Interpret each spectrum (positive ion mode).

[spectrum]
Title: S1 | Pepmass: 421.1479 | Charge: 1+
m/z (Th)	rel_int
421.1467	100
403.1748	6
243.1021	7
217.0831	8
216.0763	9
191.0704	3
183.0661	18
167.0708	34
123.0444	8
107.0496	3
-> Small ions: 123.0444 C7H7O2+, 107.0496 C7H7O+. Observed at 799 s.

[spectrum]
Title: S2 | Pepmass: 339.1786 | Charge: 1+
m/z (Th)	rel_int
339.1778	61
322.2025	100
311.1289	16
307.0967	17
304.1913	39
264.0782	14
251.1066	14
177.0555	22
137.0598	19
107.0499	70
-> Tentative composition C16H28NaO6+. This spectrum alone may not be enough to confirm it. Observed at 799 s.

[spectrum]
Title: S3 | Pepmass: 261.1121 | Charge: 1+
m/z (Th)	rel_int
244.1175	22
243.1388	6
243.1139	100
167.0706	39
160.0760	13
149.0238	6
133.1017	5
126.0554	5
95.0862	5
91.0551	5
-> Small ions: 149.0238 C8H5O3+, 126.0554 C6H8NO2+, 95.0862 C7H11+, 91.0551 C7H7+. Observed at 799 s.

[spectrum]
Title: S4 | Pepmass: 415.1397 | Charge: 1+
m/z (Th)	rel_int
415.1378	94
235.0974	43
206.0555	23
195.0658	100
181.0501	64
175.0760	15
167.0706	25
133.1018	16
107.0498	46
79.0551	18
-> Small ions: 133.1018 C10H13+, 107.0498 C7H7O+, 79.0551 C6H7+. Observed at 800 s.

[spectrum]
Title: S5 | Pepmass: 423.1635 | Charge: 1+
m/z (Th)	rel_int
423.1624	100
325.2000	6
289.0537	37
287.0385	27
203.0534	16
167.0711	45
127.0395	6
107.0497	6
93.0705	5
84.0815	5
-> Small ions: 167.0711 C9H11O3+, 127.0395 C6H7O3+, 107.0497 C7H7O+, 93.0705 C7H9+, 84.0815 C5H10N+. Observed at 801 s.

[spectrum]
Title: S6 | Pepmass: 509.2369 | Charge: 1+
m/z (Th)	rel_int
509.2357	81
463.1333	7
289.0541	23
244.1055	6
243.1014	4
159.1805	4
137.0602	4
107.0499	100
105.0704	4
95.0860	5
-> Small ions: 107.0499 C7H7O+, 95.0860 C7H11+. Observed at 801 s.

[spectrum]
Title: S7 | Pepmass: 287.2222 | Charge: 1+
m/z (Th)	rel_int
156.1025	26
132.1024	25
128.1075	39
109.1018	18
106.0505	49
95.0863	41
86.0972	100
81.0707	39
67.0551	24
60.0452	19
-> Small ions: 109.1018 C8H13+, 95.0863 C7H11+, 86.0972 C5H12N+, 81.0707 C6H9+. Commonly read as 86.0972 (leucine or isoleucine immonium), though other structures fit. Observed at 802 s.

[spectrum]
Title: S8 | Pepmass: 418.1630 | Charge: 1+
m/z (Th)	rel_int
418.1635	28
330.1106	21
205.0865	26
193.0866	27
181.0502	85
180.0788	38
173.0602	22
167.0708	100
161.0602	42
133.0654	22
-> Formula candidates: C18H29NO8P+, score 0.09. Observed at 802 s.

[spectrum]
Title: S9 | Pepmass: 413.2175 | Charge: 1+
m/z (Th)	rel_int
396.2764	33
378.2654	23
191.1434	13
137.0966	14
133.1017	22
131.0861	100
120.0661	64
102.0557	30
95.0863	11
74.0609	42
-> Small ions: 137.0966 C9H13O+, 133.1017 C10H13+, 131.0861 C10H11+, 120.0661 C4H10NO3+, 102.0557 C4H8NO2+, 95.0863 C7H11+, 74.0609 C3H8NO+. Observed at 803 s.

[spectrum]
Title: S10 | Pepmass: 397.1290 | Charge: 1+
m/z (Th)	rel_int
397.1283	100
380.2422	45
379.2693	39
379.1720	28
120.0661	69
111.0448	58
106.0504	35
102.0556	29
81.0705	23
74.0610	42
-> Tentative composition C22H21O7+. Observed at 803 s.

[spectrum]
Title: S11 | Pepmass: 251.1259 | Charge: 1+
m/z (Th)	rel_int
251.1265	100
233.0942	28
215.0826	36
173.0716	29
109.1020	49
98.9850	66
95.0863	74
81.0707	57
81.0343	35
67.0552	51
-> Likely formula C12H20O4 ([M+Na]+, ion C12H20NaO4+). This scan alone may not settle the call. Observed at 804 s.
Fragment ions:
  67.0552 C5H7+
  81.0343 C5H5O+
  81.0707 C6H9+
  95.0863 C7H11+
  109.1020 C8H13+
  251.1265 precursor

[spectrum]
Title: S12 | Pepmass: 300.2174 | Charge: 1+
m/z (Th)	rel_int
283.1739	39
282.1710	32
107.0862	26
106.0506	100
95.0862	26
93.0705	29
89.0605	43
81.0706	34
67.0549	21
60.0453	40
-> Likely the lipid FA 13:1 amide of serine (C16H29NO4, [M+H]+). Observed at 804 s.
Fragment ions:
  60.0453 C2H6NO+
  67.0549 C5H7+
  81.0706 C6H9+
  93.0705 C7H9+
  95.0862 C7H11+
  106.0506 C3H8NO3+
  107.0862 C8H11+

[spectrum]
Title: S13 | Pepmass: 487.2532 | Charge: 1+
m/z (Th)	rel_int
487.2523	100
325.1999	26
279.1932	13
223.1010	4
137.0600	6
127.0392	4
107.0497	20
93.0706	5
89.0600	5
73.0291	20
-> Losses from the precursor: C6H10O5 to 325.1999. Small ions: 107.0497 C7H7O+, 93.0706 C7H9+, 89.0600 C4H9O2+, 73.0291 C3H5O2+. Commonly read as 89.0600 (polyethylene glycol unit), though other structures fit. Observed at 804 s.

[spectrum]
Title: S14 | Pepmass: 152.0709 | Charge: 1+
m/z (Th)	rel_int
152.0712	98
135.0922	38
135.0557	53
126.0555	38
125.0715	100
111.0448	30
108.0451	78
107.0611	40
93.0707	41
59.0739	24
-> Ion formula C8H10NO2+; adduct and structure open. Observed at 804 s.
Fragment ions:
  93.0707 C7H9+
  108.0451 C6H6NO+
  111.0448 C6H7O2+
  126.0555 C6H8NO2+
  152.0712 precursor

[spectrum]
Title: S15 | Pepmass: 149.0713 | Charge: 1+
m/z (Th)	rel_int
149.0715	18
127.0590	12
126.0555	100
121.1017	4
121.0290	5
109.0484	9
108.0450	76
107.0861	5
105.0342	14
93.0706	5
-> Tentative composition C8H9N2O+. Observed at 806 s.

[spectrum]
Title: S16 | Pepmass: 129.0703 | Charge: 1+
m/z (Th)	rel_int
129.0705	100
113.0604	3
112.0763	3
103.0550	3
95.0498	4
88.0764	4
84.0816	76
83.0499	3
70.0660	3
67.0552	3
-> No confident match or formula. Observed at 806 s.

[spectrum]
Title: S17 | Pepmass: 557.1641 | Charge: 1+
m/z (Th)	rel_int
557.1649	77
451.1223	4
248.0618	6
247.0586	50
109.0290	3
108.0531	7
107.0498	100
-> Tentatively CC(=O)OCC1OC(Oc2ccc(COC(=O)C(O)(CC(=O)O)Cc3ccccc3)cc2)C(O)C(O)C1O or a related isomer (C26H30O12, [M+Na]+). Observed at 806 s.
Fragment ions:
  107.0498 C7H7O+
  247.0586 C11H12NaO5+
  557.1649 precursor
Candidates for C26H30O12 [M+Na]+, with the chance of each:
  CC(=O)OCC1OC(Oc2ccc(COC(=O)C(O)(CC(=O)O)Cc3ccccc3)cc2)C(O)C(O)C1O 52%
  none of these 48%

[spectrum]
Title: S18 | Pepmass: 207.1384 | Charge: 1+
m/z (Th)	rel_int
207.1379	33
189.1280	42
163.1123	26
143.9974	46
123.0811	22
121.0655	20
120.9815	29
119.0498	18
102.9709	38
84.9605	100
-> Ion formula C13H19O2+; adduct and structure open. Observed at 806 s.

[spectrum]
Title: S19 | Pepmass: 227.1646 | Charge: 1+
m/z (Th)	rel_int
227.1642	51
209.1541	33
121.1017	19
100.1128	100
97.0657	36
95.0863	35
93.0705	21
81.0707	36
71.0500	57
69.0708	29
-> Likely formula C13H22O3 ([M+H]+, ion C13H23O3+). Observed at 806 s.
Fragment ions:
  69.0708 C5H9+
  71.0500 C4H7O+
  81.0707 C6H9+
  93.0705 C7H9+
  95.0863 C7H11+
  97.0657 C6H9O+
  121.1017 C9H13+
  209.1541 C13H21O2+
  227.1642 precursor

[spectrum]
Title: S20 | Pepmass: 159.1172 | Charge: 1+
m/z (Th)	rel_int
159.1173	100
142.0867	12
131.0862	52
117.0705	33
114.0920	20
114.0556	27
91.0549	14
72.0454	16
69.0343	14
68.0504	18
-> Losses from the precursor: C2H4 to 131.0862, C3H6 to 117.0705, C5H8 to 91.0549. Small ions: 131.0862 C10H11+, 117.0705 C9H9+, 91.0549 C7H7+. Commonly read as 91.0549 (benzyl or tropylium), though other structures fit. Observed at 807 s.

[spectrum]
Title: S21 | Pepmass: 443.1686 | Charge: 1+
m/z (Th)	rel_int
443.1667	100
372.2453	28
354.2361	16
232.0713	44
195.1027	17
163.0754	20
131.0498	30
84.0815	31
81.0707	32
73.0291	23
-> Small ions: 84.0815 C5H10N+, 81.0707 C6H9+, 73.0291 C3H5O2+. Commonly read as 84.0815 (lysine or pipecolate immonium), though other structures fit. Observed at 808 s.

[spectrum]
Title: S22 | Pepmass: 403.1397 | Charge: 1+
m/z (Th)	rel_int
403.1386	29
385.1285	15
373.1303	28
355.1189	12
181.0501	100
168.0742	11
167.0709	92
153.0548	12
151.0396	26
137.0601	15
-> Likely formula C21H22O8 ([M+H]+, ion C21H23O8+). Observed at 808 s.
Fragment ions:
  137.0601 C8H9O2+
  151.0396 C8H7O3+
  153.0548 C8H9O3+
  167.0709 C9H11O3+
  181.0501 C9H9O4+
  355.1189 C20H19O6+
  373.1303 C20H21O7+
  403.1386 precursor

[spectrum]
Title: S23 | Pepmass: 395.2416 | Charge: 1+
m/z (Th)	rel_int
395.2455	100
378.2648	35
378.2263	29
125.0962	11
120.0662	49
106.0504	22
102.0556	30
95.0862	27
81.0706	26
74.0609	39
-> Small ions: 120.0662 C4H10NO3+, 106.0504 C3H8NO3+, 102.0556 C4H8NO2+, 95.0862 C7H11+, 81.0706 C6H9+, 74.0609 C3H8NO+. Observed at 808 s.

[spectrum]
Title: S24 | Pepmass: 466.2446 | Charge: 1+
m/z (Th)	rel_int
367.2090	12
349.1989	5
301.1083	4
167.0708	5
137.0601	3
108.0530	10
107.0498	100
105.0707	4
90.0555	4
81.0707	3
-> Tentative composition C24H36NO8+. Observed at 808 s.
Fragment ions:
  107.0498 C7H7O+
  167.0708 C9H11O3+

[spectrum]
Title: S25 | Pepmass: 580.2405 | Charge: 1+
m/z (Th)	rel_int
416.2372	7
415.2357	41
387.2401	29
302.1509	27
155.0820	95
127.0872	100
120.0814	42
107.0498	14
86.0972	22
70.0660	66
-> Small ions: 155.0820 C7H11N2O2+, 127.0872 C6H11N2O+, 120.0814 C8H10N+, 107.0498 C7H7O+, 86.0972 C5H12N+. Commonly read as 120.0814 (phenylalanine immonium), 86.0972 (leucine or isoleucine immonium), though other structures fit. Observed at 808 s.

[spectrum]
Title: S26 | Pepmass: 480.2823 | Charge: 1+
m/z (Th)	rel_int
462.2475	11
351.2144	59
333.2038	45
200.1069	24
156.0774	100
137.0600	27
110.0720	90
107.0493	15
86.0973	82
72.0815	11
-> Small ions: 156.0774 C6H10N3O2+, 110.0720 C5H8N3+, 107.0493 C7H7O+, 86.0973 C5H12N+, 72.0815 C4H10N+. Commonly read as 110.0720 (histidine immonium), 86.0973 (leucine or isoleucine immonium), though other structures fit. Observed at 808 s.

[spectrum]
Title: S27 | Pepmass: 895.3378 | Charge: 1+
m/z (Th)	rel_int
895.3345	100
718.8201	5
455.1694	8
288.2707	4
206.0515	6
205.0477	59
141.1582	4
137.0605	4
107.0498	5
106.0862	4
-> Small ions: 137.0605 C8H9O2+, 107.0498 C7H7O+. Observed at 808 s.

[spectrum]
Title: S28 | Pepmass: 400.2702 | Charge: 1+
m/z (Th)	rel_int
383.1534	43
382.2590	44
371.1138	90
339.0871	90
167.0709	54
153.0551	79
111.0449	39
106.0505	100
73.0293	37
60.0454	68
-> Likely formula C21H37NO6 ([M+H]+, ion C21H38NO6+). Observed at 809 s.
Fragment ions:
  60.0454 C2H6NO+
  73.0293 C3H5O2+
  106.0505 C3H8NO3+
  111.0449 C6H7O2+
  153.0551 C8H9O3+
  167.0709 C9H11O3+

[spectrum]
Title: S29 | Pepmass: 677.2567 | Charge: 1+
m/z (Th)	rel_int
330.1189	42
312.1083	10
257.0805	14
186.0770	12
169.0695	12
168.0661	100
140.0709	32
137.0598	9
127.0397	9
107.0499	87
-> Small ions: 168.0661 C8H10NO3+, 140.0709 C7H10NO2+, 127.0397 C6H7O3+, 107.0499 C7H7O+. Observed at 810 s.

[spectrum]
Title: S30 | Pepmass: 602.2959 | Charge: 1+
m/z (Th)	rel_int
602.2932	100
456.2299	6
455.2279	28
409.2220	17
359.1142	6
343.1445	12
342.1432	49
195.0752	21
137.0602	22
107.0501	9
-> Small ions: 107.0501 C7H7O+. Observed at 811 s.

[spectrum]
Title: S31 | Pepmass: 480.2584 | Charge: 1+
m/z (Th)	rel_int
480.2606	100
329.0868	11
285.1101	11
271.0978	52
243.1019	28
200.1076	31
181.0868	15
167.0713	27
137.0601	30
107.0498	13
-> Small ions: 167.0713 C9H11O3+, 107.0498 C7H7O+. Observed at 811 s.

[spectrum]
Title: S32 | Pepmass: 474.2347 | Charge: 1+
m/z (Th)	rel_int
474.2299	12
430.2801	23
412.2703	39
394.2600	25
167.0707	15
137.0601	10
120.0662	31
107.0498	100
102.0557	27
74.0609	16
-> Small ions: 120.0662 C4H10NO3+, 107.0498 C7H7O+, 102.0557 C4H8NO2+. Observed at 812 s.

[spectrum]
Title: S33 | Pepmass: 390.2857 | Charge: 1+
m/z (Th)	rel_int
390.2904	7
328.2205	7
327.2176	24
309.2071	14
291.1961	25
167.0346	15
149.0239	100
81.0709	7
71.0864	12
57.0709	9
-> Tentative composition C20H40NO6+. This spectrum alone may not be enough to confirm it. Observed at 812 s.
Fragment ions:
  57.0709 C4H9+
  71.0864 C5H11+
  81.0709 C6H9+
  149.0239 C8H5O3+
  167.0346 C8H7O4+
  291.1961 C18H27O3+
  309.2071 C18H29O4+
  327.2176 C18H31O5+
  390.2904 precursor

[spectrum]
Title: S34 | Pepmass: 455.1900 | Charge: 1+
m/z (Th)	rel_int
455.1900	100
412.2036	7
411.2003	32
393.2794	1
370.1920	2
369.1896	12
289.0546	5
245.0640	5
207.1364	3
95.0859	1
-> Likely formula C20H32O10 ([M+Na]+, ion C20H32NaO10+). Observed at 812 s.
Fragment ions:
  95.0859 C7H11+
  207.1364 C11H20NaO2+
  245.0640 C8H14NaO7+
  289.0546 C9H14NaO9+
  369.1896 C17H30NaO7+
  411.2003 C19H32NaO8+
  455.1900 precursor

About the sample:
Sample origin: Cyrtopodium glutiniferum
Acquired on: Q Exactive Plus
Preparation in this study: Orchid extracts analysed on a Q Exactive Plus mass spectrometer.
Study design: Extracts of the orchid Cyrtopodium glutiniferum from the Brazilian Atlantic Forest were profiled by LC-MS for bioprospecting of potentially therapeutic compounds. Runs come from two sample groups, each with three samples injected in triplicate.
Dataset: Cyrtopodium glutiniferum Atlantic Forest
